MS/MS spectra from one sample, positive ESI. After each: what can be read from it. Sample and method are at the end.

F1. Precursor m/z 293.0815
m/z 191.0856 / 79 C15H11+; 209.1011 / 38; 211.0790 / 69; 219.0809 / 188 C16H11O+ (C2H2O3 lost); 229.0684 / 43; 237.0910 / 85 C16H13O2+ (C2O2 lost); 247.0763 / 999 C17H11O2+ (CH2O2 lost); 248.0777 / 243; 249.0890 / 52; 253.0903 / 48; 265.0846 / 119; 275.0727 / 94 C18H11O3+ (H2O lost); 276.0768 / 47; 293.0793 / 67 C18H13O4+ precursor
Best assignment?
Best ion formula, uncertain: C18H13O4+. A better scan would help confirm this. Eluted at 211 s.

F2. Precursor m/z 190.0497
m/z 116.0501 / 337 C8H6N+ (C2H2O3 lost); 117.0516 / 45; 118.9442 / 46; 129.0476 / 50; 144.0434 / 382; 162.0555 / 999 C9H8NO2+ (CO lost); 163.0586 / 91
What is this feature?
[M+H]+ of C10H7NO3, probably Kynurenic acid, O=C(O)c1cc(=O)c2ccccc2[nH]1. Eluted at 94 s.
Ranked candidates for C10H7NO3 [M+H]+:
Kynurenic acid, O=C(O)c1cc(=O)c2ccccc2[nH]1 0.71
8-hydroxy-2-quinolinecarboxylic acid, O=C(O)c1ccc2cccc(O)c2n1 0.05
none of these 0.24

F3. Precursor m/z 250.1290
m/z 84.0819 / 170 C5H10N+; 98.0960 / 83 C6H12N+; 119.0352 / 97 C4H7O4+; 126.0923 / 101 C7H12NO+; 131.0594 / 310; 136.0625 / 382; 137.0471 / 346; 153.0417 / 247; 158.1176 / 82 C8H16NO2+ (C2H4O4 lost); 168.1028 / 539 C9H14NO2+ (CH6O4 lost); 186.1125 / 999 C9H16NO3+ (CH2O2 + H2O lost); 214.1067 / 238; 230.1393 / 334; 232.1206 / 304
What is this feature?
Ion C10H20NO6+, likely [M+H]+ of C10H19NO6; structure open. A better scan would help confirm this. Eluted at 20 s.

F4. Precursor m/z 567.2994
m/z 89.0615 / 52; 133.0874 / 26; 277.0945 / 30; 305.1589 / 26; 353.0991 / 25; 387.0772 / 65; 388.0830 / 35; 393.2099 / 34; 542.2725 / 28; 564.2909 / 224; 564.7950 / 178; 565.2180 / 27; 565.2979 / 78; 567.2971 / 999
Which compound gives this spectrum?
No annotation. Eluted at 227 s.

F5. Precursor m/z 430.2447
m/z 81.0699 / 37; 84.0824 / 49; 99.0448 / 48 C5H7O2+; 102.0922 / 94 C5H12NO+; 115.0393 / 140 C5H7O3+; 123.1167 / 189 C9H15+; 159.0660 / 409 C7H11O4+; 160.0676 / 40; 216.1237 / 999 C10H18NO4+; 217.1278 / 113; 242.1398 / 56 C12H20NO4+; 430.2455 / 112
What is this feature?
[M+H]+ of C21H35NO8, probably COC(=O)CCC(=O)OCCN1C(C)(C)CC(OC(=O)CCC(=O)OC)CC1(C)C. Likely class: Carboxylic acids and derivatives. Eluted at 209 s.
Ranked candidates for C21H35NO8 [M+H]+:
COC(=O)CCC(=O)OCCN1C(C)(C)CC(OC(=O)CCC(=O)OC)CC1(C)C 0.78
none of these 0.22

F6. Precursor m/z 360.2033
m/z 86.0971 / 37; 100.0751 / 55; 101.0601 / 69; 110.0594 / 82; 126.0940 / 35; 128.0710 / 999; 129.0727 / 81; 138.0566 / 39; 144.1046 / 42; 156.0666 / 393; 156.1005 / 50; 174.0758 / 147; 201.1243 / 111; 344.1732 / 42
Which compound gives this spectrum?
Fragments with one fitting formula: 156.0666 C7H10NO3+, 128.0710 C6H10NO2+, 101.0601 C5H9O2+. Eluted at 188 s.

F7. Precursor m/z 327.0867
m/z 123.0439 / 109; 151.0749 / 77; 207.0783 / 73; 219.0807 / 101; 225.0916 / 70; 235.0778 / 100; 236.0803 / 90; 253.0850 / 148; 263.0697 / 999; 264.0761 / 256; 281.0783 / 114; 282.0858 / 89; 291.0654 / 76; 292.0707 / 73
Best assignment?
The ion is C18H15O6+. A better scan would help confirm this. Eluted at 179 s.

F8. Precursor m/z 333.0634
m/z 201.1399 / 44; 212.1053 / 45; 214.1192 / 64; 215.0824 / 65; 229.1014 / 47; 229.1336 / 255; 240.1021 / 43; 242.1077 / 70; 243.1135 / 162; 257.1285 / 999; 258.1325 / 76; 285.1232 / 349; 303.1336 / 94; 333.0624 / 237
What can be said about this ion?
The ion is C12H14N4NaO4S+. Another ion of the same compound would help confirm this. Some main peaks are unassigned, so the spectrum may be mixed. Eluted at 235 s.

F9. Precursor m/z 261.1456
m/z 84.0462 / 58; 84.0812 / 57 C5H10N+; 86.0959 / 101 C5H12N+; 87.0320 / 124; 98.0968 / 60 C6H12N+; 112.0504 / 90; 126.0551 / 83 C6H8NO2+; 128.1066 / 101 C7H14NO+; 131.0580 / 312; 182.1176 / 178 C10H16NO2+ (CH5NO3 lost); 190.0715 / 56 C7H12NO5+ (C4H9N lost); 200.1298 / 999 C10H18NO3+ (CH3NO2 lost); 228.1223 / 123; 246.1316 / 104
Best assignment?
Best ion formula, uncertain: C11H21N2O5+. Eluted at 26 s.

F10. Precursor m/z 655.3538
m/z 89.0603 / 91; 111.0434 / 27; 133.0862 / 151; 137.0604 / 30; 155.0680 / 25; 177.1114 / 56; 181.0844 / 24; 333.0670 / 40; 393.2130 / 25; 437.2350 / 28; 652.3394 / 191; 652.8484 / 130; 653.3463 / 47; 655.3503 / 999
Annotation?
Fragments with one fitting formula: 89.0603 C4H9O2+. Commonly read as 89.0603 (polyethylene glycol unit), though other structures fit. Eluted at 237 s.

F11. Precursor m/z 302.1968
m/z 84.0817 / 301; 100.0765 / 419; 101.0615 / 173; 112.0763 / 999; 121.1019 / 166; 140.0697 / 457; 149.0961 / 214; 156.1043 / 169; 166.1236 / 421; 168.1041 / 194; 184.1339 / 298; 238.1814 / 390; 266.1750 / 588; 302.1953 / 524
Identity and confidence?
Losses from the precursor: 2 H2O to 266.1750, CH2O2 + H2O to 238.1814. Fragments with one fitting formula: 166.1236 C10H16NO+, 121.1019 C9H13+, 112.0763 C6H10NO+, 100.0765 C5H10NO+, 84.0817 C5H10N+. Commonly read as 84.0817 (lysine or pipecolate immonium), though other structures fit. Eluted at 181 s.

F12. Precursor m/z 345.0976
m/z 147.0436 / 78; 187.1445 / 47; 207.0812 / 111 C15H11O+; 211.0770 / 109 C14H11O2+; 219.0793 / 53; 225.0933 / 46; 235.0746 / 131; 253.0846 / 272; 254.0901 / 47; 263.0703 / 999 C17H11O3+ (CH6O4 lost); 264.0730 / 160; 279.0670 / 57 C17H11O4+ (CH6O3 lost); 281.0797 / 231; 309.0759 / 65 C18H13O5+ (2 H2O lost)
What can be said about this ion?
The ion is C18H17O7+. A better scan would help confirm this. Eluted at 180 s.

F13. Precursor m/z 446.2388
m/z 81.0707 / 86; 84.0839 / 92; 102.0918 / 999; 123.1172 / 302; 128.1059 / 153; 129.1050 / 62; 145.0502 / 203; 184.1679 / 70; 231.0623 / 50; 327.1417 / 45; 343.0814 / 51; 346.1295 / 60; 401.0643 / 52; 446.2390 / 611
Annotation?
Fragments with one fitting formula: 145.0502 C6H9O4+, 123.1172 C9H15+, 102.0918 C5H12NO+, 81.0707 C6H9+. Eluted at 181 s.

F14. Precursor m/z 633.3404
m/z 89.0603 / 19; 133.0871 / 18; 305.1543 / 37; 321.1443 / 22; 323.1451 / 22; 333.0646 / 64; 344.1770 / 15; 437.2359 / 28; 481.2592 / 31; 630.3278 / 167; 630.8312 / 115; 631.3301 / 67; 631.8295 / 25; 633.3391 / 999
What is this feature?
Fragments with one fitting formula: 133.0871 C6H13O3+, 89.0603 C4H9O2+. Eluted at 234 s.

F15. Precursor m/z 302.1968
m/z 81.0702 / 93 C6H9+; 82.0728 / 45; 84.0793 / 50; 101.0224 / 59; 102.0919 / 999 C5H12NO+; 103.0965 / 62; 121.1021 / 60 C9H13+; 123.0802 / 54 C8H11O+; 123.1172 / 413 C9H15+; 128.1069 / 117 C7H14NO+; 150.0908 / 41; 241.1424 / 40; 302.1965 / 231 C15H28NO5+ precursor
Annotation?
[M+H]+ of C15H27NO5; best candidate, uncertain: CC1(C)CC(OC(=O)CCC(=O)O)CC(C)(C)N1CCO. Eluted at 48 s.
Ranked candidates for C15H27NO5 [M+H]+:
CC1(C)CC(OC(=O)CCC(=O)O)CC(C)(C)N1CCO 0.64
CC1(C)CC(O)CC(C)(C)N1CCOC(=O)CCC(=O)O 0.05
CCON1C(C)(C)CC(OC(=O)CCC(=O)O)CC1(C)C 0.04
CC(O)N1C(C)(C)CC(OC(=O)CCC(=O)O)CC1(C)C 0.03
none of these 0.24

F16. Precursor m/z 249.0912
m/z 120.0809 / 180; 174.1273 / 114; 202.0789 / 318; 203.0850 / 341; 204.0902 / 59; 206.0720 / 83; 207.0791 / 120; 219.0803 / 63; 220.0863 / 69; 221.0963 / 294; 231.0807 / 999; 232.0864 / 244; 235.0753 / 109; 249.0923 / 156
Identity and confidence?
Losses from the precursor: H2O to 231.0807, CO to 221.0963, CH2O2 to 203.0850. Fragments with one fitting formula: 120.0809 C8H10N+. Commonly read as 120.0809 (phenylalanine immonium), though other structures fit. Eluted at 218 s.

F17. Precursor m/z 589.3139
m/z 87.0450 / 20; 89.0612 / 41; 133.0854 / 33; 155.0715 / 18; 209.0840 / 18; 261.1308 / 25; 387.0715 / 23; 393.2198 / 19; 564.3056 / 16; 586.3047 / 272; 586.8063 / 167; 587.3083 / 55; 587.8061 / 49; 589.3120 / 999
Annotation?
Fragments with one fitting formula: 155.0715 C8H11O3+, 87.0450 C4H7O2+. Eluted at 229 s.

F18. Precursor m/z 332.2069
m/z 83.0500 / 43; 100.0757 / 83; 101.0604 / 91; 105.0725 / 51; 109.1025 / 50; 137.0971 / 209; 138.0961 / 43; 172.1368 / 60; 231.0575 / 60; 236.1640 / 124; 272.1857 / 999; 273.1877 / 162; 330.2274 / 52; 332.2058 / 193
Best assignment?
Losses from the precursor: C2H4O2 to 272.1857. Formula candidates: C16H30NO6+ 0.53. If C16H30NO6+: fragments: 272.1857 C14H26NO4+, 137.0971 C9H13O+, 109.1025 C8H13+, 101.0604 C5H9O2+, 100.0757 C5H10NO+, 83.0500 C5H7O+. Eluted at 186 s.

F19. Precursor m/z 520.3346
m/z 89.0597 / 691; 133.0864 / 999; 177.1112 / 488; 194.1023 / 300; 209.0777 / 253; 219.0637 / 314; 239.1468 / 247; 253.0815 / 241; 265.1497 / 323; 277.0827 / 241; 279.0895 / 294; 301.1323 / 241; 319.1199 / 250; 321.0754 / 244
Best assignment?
Best ion formula, uncertain: C22H50NO12+. Eluted at 198 s.

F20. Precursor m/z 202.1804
m/z 81.0700 / 55 C6H9+; 84.0813 / 186 C5H10N+; 85.0656 / 159 C5H9O+; 100.0774 / 37; 102.0919 / 999 C5H12NO+; 103.0959 / 43; 123.1167 / 77 C9H15+ (C2H9NO2 lost); 136.9325 / 33; 138.9641 / 48; 142.0868 / 168; 156.9757 / 66; 174.9842 / 69; 186.1137 / 92; 202.1811 / 235 C11H24NO2+ precursor
Which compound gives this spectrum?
[M+H]+ of C11H23NO2; best candidate, uncertain: 4-Hydroxy-1-(2-hydroxyethyl)-2,2,6,6-tetramethylpiperidine, CC1(C)CC(O)CC(C)(C)N1CCO. Eluted at 16 s.
Ranked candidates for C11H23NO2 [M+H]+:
4-Hydroxy-1-(2-hydroxyethyl)-2,2,6,6-tetramethylpiperidine, CC1(C)CC(O)CC(C)(C)N1CCO 0.51
1-(2-hydroxyethyl)-2,2,5,5-tetramethylpiperidin-4-ol, CC1(C)CN(CCO)C(C)(C)CC1O 0.03
none of these 0.46

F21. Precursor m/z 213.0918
m/z 91.0546 / 999 C7H7+; 105.0687 / 178; 107.0483 / 149; 119.0487 / 324 C8H7O+ (C6H6O lost); 120.0567 / 147 C8H8O+•; 152.0629 / 659 C12H8+•; 153.0663 / 172; 165.0700 / 642 C13H9+ (CH4O2 lost); 166.0785 / 255 C13H10+•; 167.0858 / 291 C13H11+ (CH2O2 lost); 169.0640 / 145; 176.0635 / 471 C14H8+•; 177.0714 / 202 C14H9+ (2 H2O lost); 179.0611 / 128
Which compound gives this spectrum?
Ion C14H13O2+, likely [M+H]+ of C14H12O2; structure open. Eluted at 236 s.
Ranked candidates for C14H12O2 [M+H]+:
3-[(E)-2-(4-hydroxyphenyl)ethenyl]phenol, Oc1ccc(C=Cc2cccc(O)c2)cc1 0.08
stilbene-4,4'-diol, Oc1ccc(C=Cc2ccc(O)cc2)cc1 0.07
none of these 0.85

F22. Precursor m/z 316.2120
m/z 84.0816 / 581 C5H10N+; 101.0599 / 364 C5H9O2+; 102.0912 / 147 C5H12NO+; 112.0768 / 728 C6H10NO+; 123.0455 / 81; 130.0869 / 999 C6H12NO2+; 149.0599 / 159 C9H9O2+; 152.1108 / 84; 159.0933 / 121; 198.1553 / 91; 255.0613 / 183; 256.0715 / 121; 314.2135 / 107; 316.2151 / 307
Which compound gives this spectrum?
Ion C16H30NO5+, likely [M+H]+ of C16H29NO5; structure open. Eluted at 193 s.

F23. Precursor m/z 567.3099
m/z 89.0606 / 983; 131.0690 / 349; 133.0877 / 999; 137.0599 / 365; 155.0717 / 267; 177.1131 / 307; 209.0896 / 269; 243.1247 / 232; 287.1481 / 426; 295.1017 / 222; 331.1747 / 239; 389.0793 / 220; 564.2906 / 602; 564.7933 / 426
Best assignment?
Fragments with one fitting formula: 89.0606 C4H9O2+. Commonly read as 89.0606 (polyethylene glycol unit), though other structures fit. Eluted at 229 s.

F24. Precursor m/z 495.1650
m/z 251.0724 / 49 C16H11O3+; 353.1221 / 56; 367.1362 / 67; 381.1137 / 42 C25H17O4+; 395.1296 / 199 C26H19O4+; 405.1149 / 71 C27H17O4+ (H10O5 lost); 413.1391 / 250 C26H21O5+ (CH6O4 lost); 414.1407 / 82; 423.1243 / 999 C27H19O5+ (H8O4 lost); 424.1263 / 311; 425.1281 / 66; 441.1346 / 99 C27H21O6+ (3 H2O lost); 442.1358 / 52; 459.1452 / 122 C27H23O7+ (2 H2O lost)
Best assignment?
Best ion formula, uncertain: C27H27O9+. Eluted at 234 s.

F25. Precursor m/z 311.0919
m/z 107.0491 / 155 C7H7O+; 121.0302 / 45; 145.0657 / 78 C10H9O+; 191.0862 / 71 C15H11+; 211.0755 / 48 C14H11O2+; 219.0808 / 189 C16H11O+ (C2H4O4 lost); 221.0933 / 54; 231.0790 / 41; 237.0914 / 157 C16H13O2+ (C2H2O3 lost); 247.0762 / 999 C17H11O2+ (CH2O2 + H2O lost); 248.0794 / 211; 249.0900 / 55; 265.0864 / 142 C17H13O3+ (CH2O2 lost); 311.0922 / 69 C18H15O5+ precursor
What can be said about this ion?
Ion C18H15O5+, likely [M+H]+ of C18H14O5; structure open. Eluted at 212 s.

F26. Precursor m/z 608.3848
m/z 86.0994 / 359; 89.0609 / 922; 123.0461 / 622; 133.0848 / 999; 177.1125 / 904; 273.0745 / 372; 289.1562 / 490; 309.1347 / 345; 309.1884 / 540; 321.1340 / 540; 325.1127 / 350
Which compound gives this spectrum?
Best ion formula, uncertain: C26H58NO14+. Eluted at 208 s.

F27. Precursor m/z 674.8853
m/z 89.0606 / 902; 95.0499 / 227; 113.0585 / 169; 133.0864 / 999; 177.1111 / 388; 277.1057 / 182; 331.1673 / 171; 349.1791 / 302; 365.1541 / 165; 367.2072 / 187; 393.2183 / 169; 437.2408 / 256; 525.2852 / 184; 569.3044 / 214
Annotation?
Fragments with one fitting formula: 133.0864 C6H13O3+, 95.0499 C6H7O+, 89.0606 C4H9O2+. Commonly read as 133.0864 (polyethylene glycol unit), 89.0606 (polyethylene glycol unit), though other structures fit. Eluted at 239 s.

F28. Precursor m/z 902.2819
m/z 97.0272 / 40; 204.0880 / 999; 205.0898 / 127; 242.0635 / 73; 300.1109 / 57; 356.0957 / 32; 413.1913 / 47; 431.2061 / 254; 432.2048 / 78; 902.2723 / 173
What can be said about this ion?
Best ion formula, uncertain: C35H49N7O19P+. Eluted at 154 s.

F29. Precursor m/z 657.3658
m/z 182.0799 / 20; 237.0970 / 16; 251.0921 / 18 C13H15O5+; 263.0736 / 16 C8H16NaO8+; 264.9792 / 18; 265.0864 / 17 C17H13O3+; 266.0883 / 21; 281.0823 / 26 C17H13O4+; 339.0848 / 297; 340.0883 / 63; 373.0613 / 48 C9H18NaO14+; 402.1399 / 15; 657.3666 / 999 C28H58NaO15+ precursor
Best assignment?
[M+Na]+ of C28H58O15; best candidate, uncertain: HO-PEG14-OH, OCCOCCOCCOCCOCCOCCOCCOCCOCCOCCOCCOCCOCCOCCO. Another ion of the same compound would help confirm this. Eluted at 213 s.

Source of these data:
Source: Rhinoceros unicornis
Mass spectrometer: maXis
Study design: Fecal extracts from rhinoceros were analysed by LC-MS/MS before and after fecal microbiota transplant (FMT).
Preparation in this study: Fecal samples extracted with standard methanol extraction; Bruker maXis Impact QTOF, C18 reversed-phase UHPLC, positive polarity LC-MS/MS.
Extract: methanol
Material: feces
Method: maXis C18 UHPLC positive
Title: SD Zoo - Rhino FMT - Maxis
